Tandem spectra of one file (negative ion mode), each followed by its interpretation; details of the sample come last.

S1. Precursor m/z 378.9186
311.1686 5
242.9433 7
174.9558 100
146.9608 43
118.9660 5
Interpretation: Reads as inorganic or metal-containing ion. Elutes at 8.6 min. Collision energy 35.

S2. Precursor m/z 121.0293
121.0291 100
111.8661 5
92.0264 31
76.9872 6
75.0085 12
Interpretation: Tentative composition C7H5O2-. Elutes at 8.6 min. Collision energy 35.
Assigned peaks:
- 92.0264 = C6H4O-•
- 121.0291 = precursor
Candidates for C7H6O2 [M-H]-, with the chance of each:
- 4-hydroxybenzaldehyde, O=Cc1ccc(O)cc1 (0.36)
- none of these (0.64)

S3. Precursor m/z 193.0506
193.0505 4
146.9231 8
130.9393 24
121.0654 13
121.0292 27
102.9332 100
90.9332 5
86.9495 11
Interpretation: Tentative composition C10H9O4-. Much of the strong signal is not assigned to this ion. Elutes at 8.6 min. Collision energy 35.

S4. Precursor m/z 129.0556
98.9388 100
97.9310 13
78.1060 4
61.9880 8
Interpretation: Tentative composition C6H9O3-. A better scan would help confirm this. Much of the strong signal is not assigned to this ion. Elutes at 8.6 min. Collision energy 35.

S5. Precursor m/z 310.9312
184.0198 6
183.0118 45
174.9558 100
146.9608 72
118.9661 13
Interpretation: Reads as inorganic or metal-containing ion. The spectrum may be mixed. Elutes at 8.6 min. Collision energy 35.

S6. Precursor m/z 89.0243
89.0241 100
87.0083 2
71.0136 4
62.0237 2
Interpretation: Tentative composition C3H5O3-. Elutes at 8.6 min. Collision energy 35.
Assigned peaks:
- 71.0136 = C3H3O2- (loss of H2O)
- 89.0241 = precursor
Candidates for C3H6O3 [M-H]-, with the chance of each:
- 1,1-dihydroxypropan-2-one, CC(=O)C(O)O (0.12)
- none of these (0.88)

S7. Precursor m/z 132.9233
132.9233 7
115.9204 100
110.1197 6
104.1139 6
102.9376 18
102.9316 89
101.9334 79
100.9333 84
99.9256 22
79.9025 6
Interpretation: Reads as inorganic or metal-containing ion. Elutes at 8.6 min. Collision energy 35.

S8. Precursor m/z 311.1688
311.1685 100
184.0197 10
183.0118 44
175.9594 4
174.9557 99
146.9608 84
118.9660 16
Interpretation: Tentative composition C17H27O3S-. This spectrum alone may not be enough to confirm it. Much of the strong signal is not assigned to this ion. The spectrum may be mixed. Elutes at 8.6 min. Collision energy 35.

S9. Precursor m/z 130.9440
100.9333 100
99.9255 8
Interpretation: Reads as inorganic or metal-containing ion. Elutes at 8.6 min. Collision energy 35.

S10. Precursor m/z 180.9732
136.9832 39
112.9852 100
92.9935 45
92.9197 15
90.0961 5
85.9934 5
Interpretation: [M-H+HCOONa]- of C2HF3O2, probably Trifluoroacetic acid, O=C(O)C(F)(F)F. Class: Carboxylic acids and derivatives. This ion alone may not settle the call. The spectrum may be mixed. Elutes at 8.6 min. Collision energy 35.
Assigned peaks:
- 112.9852 = C2F3O2- (loss of CHNaO2)
- 136.9832 = C2HF3NaO2- (loss of CO2)

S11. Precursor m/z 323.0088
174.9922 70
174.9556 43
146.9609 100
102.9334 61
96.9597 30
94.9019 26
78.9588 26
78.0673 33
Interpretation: Reads as inorganic or metal-containing ion. The spectrum may be mixed. Elutes at 8.6 min. Collision energy 35.

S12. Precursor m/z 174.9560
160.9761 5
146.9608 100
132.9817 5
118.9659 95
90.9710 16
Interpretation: Reads as calcium adduct ion (CaC3H3O6-). Elutes at 8.6 min. Collision energy 35.

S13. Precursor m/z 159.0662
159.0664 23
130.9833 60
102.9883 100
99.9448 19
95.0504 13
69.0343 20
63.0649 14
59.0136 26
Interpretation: Tentative composition C7H11O4-. A better scan would help confirm this. Much of the strong signal is not assigned to this ion. The spectrum may be mixed. Elutes at 8.6 min. Collision energy 35.

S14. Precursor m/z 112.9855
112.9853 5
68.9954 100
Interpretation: [M-H]- of C2HF3O2, probably Trifluoroacetic acid, O=C(O)C(F)(F)F. Class: Carboxylic acids and derivatives. Elutes at 8.6 min. Collision energy 35.
Assigned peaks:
- 68.9954 = CF3- (loss of CO2)
- 112.9853 = precursor
Candidates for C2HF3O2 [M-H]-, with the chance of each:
- Trifluoroacetic acid, O=C(O)C(F)(F)F (0.81)
- none of these (0.19)

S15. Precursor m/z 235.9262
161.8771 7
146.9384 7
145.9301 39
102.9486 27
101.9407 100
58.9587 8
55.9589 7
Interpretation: Reads as inorganic or metal-containing ion. Elutes at 8.6 min. Collision energy 35.

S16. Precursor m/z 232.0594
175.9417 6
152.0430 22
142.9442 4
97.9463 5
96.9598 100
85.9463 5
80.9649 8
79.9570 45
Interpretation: Reads as inorganic or metal-containing ion. Elutes at 8.6 min. Collision energy 35.

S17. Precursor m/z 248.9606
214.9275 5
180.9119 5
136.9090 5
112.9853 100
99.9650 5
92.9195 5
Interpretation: Reads as inorganic or metal-containing ion. A better scan would help confirm this. Elutes at 8.6 min. Collision energy 35.

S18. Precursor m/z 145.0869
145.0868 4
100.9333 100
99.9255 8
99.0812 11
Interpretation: Not annotated. The spectrum may be mixed. Elutes at 8.6 min. Collision energy 35.

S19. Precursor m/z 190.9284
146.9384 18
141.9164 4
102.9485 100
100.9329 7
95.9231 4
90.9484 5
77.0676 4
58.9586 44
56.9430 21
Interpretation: Reads as inorganic or metal-containing ion. Elutes at 8.6 min. Collision energy 35.

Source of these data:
Source: Homo sapiens
Acquired on: Thermo Fusion Tribrid Orbitrap
Preparation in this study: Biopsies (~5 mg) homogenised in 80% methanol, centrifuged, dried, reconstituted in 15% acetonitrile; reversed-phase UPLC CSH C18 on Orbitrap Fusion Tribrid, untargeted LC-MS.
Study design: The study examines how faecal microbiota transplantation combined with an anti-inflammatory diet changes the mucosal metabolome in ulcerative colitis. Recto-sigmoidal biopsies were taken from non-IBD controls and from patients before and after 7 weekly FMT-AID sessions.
Treatment: before FMT-AID
Clinical group: ulcerative colitis
Material: colon biopsy
Sample metadata: sample source: Biopsy
Study: Assessment of the effects of Faecal microbiota transplantation with anti-inflammatory diet (FMT-AID) on mucosal metabolome in patients with ulcerative colitis.
Repository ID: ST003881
